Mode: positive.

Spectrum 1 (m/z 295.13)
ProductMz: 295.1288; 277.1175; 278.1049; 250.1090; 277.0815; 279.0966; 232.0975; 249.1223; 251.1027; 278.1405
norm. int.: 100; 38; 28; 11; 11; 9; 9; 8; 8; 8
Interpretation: Likely calcium adduct ion: CaC11H24N2O3Na+. Confidence 0.60. Elutes at 1.1 min.

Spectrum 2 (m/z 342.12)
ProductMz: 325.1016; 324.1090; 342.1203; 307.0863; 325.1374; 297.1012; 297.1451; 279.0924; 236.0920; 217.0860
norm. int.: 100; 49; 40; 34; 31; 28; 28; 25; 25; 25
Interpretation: No confident match or formula. Elutes at 1.1 min.

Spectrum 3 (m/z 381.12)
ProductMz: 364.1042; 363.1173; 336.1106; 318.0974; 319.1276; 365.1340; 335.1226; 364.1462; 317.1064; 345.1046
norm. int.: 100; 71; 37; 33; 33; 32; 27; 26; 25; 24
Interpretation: Unknown. Elutes at 1.1 min.

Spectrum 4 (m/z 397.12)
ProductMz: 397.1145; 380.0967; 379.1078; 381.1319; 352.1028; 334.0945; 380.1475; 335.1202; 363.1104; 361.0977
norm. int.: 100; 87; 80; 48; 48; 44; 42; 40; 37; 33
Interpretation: Not annotated. Elutes at 1.1 min.

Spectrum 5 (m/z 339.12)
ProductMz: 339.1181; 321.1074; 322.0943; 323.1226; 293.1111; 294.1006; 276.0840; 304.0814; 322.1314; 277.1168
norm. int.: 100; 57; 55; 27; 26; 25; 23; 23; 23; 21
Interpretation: Unassigned. Elutes at 1.1 min.

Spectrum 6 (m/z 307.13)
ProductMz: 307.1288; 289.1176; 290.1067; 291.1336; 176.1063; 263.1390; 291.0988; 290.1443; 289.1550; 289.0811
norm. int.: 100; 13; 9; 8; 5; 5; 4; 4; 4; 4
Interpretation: No confident match or formula. Elutes at 1.0 min.

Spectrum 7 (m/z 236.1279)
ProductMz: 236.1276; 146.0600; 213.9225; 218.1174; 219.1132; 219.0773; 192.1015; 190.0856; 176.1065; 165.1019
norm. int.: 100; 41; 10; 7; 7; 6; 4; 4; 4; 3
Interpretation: Not annotated. Elutes at 1.0 min.

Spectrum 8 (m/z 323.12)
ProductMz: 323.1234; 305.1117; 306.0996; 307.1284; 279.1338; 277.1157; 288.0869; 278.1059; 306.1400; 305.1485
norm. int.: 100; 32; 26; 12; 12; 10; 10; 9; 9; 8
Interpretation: Not annotated. Elutes at 1.1 min.

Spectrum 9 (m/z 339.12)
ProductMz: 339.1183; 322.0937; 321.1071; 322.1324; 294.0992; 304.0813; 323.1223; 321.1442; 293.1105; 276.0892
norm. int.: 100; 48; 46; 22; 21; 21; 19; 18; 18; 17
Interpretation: No annotation. Elutes at 1.0 min.

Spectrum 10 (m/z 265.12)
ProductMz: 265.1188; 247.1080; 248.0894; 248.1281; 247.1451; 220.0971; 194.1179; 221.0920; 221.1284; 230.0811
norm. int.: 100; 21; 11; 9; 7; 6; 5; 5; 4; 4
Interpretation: Unknown. Elutes at 1.1 min.

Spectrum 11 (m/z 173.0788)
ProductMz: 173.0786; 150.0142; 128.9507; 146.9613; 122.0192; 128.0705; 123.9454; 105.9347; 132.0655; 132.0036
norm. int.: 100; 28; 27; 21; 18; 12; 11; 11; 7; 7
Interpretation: Small ions: 132.0655 C5H10NO3+. Elutes at 1.0 min.

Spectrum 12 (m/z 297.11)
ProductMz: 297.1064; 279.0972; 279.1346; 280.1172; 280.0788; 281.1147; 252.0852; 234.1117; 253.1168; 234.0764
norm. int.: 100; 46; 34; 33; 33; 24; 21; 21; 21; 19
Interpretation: Not annotated. Elutes at 1.1 min.

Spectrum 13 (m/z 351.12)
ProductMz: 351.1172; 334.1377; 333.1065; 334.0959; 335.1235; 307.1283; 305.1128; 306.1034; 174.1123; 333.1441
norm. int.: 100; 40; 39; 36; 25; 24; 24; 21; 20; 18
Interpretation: No annotation. Elutes at 1.1 min.

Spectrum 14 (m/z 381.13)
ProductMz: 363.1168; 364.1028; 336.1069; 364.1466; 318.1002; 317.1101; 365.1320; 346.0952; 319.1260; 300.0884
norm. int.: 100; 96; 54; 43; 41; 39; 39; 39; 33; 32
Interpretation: No annotation. Elutes at 1.3 min.

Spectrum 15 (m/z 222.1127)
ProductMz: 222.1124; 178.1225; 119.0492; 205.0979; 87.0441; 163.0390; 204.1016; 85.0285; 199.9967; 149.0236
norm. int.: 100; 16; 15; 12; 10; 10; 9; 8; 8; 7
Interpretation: Small ions: 87.0441 C4H7O2+, 85.0285 C4H5O2+. Elutes at 1.2 min.

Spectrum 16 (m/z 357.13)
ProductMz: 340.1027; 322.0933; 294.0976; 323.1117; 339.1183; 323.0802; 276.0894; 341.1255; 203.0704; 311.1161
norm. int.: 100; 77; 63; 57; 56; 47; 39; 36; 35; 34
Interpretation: Likely calcium adduct ion: CaC12H26N2O6Na+. Confidence 0.62. Elutes at 1.3 min.

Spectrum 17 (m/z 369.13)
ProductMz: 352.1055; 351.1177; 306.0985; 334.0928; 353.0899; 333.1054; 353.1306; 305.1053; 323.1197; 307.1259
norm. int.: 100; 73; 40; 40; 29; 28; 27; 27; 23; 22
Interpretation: No annotation. Elutes at 1.2 min.

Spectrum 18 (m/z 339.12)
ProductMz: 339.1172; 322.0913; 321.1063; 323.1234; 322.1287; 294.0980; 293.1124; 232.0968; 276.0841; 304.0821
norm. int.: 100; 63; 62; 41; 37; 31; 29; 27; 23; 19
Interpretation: Unassigned. Elutes at 1.2 min.

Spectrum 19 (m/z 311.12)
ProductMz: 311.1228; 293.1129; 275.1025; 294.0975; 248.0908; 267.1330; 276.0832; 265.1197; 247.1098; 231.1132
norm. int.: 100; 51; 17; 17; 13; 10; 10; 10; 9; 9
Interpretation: No annotation. Elutes at 1.1 min.

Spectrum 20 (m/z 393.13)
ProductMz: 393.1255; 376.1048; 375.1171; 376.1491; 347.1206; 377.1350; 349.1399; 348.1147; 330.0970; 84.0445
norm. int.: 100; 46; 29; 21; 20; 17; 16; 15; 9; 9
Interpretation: Small ions: 84.0445 C4H6NO+. Elutes at 1.2 min.

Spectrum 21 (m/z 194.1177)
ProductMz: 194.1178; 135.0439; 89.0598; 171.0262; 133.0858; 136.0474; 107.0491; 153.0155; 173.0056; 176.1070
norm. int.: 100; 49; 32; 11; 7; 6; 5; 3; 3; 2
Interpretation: Small ions: 107.0491 C7H7O+, 89.0598 C4H9O2+. Elutes at 1.1 min.

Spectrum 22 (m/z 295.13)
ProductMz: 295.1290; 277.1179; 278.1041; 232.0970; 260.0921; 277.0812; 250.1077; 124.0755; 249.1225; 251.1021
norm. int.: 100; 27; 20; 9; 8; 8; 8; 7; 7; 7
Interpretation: Likely calcium adduct ion: CaC11H24N2O3Na+. Confidence 0.60. Elutes at 1.2 min.

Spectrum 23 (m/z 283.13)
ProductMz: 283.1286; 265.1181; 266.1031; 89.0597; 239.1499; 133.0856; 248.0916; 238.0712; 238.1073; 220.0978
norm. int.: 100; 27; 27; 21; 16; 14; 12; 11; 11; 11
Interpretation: Small ions: 89.0597 C4H9O2+. Elutes at 1.2 min.

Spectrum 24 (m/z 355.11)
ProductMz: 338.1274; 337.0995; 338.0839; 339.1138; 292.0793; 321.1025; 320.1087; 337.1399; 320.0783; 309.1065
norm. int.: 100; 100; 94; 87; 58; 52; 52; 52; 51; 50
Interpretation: No annotation. Elutes at 1.1 min.

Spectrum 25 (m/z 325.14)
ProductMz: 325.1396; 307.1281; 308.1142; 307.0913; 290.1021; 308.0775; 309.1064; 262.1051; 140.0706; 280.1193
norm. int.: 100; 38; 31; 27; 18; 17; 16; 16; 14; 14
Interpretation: Small ions: 140.0706 C7H10NO2+. Elutes at 1.2 min.

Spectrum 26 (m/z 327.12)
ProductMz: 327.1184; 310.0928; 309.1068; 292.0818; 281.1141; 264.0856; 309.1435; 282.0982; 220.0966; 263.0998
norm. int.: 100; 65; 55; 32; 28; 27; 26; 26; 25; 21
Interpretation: No annotation. Elutes at 1.1 min.

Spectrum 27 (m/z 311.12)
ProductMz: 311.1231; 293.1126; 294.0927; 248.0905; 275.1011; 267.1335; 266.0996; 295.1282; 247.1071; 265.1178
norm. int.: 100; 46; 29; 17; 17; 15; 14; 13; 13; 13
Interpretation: No annotation. Elutes at 1.2 min.

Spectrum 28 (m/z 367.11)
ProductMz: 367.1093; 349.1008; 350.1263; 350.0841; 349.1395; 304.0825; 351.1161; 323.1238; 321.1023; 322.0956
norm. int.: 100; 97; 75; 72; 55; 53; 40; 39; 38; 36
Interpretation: Likely metal adduct ion. Confidence 0.55. Elutes at 1.2 min.

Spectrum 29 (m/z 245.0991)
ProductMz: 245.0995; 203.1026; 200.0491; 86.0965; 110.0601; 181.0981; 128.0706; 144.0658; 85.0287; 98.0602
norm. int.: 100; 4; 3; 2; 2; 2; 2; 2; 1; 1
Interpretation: Small ions: 128.0706 C6H10NO2+, 110.0601 C6H8NO+, 98.0602 C5H8NO+, 86.0965 C5H12N+. Elutes at 1.1 min.

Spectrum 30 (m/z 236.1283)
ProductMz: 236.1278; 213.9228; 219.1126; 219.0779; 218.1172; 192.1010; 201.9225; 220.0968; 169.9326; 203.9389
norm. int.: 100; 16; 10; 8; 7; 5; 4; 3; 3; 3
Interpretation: No confident match or formula. Elutes at 1.2 min.

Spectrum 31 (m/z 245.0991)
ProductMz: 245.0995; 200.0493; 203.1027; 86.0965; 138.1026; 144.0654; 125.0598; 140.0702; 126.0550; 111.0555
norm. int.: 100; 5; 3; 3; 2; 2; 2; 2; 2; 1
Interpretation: Small ions: 138.1026 C7H12N3+, 126.0550 C6H8NO2+, 111.0555 C5H7N2O+, 86.0965 C5H12N+. Elutes at 1.2 min.

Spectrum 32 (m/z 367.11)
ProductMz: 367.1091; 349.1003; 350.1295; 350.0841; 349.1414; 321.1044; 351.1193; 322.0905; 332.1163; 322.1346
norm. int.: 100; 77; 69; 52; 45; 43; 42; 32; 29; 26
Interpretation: Likely metal adduct ion. Confidence 0.55. Elutes at 1.1 min.

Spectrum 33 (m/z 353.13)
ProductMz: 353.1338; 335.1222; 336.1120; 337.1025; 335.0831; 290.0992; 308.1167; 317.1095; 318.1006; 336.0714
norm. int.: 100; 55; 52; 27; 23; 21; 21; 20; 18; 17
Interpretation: Unassigned. Elutes at 1.2 min.

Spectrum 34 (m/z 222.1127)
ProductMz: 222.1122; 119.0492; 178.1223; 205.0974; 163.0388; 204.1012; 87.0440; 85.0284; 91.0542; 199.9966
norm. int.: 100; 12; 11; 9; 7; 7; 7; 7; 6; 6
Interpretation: Small ions: 91.0542 C7H7+, 87.0440 C4H7O2+, 85.0284 C4H5O2+. Elutes at 1.1 min.

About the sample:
Source given for the study: environmental samples
Instrument: Q Exactive
Preparation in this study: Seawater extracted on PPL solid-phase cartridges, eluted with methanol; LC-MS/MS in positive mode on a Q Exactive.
Method: positive mode
Extract: PPL solid-phase extraction
Material: seawater dissolved organic matter
Dataset: Marine DOM Hawaii K-Bay Survey
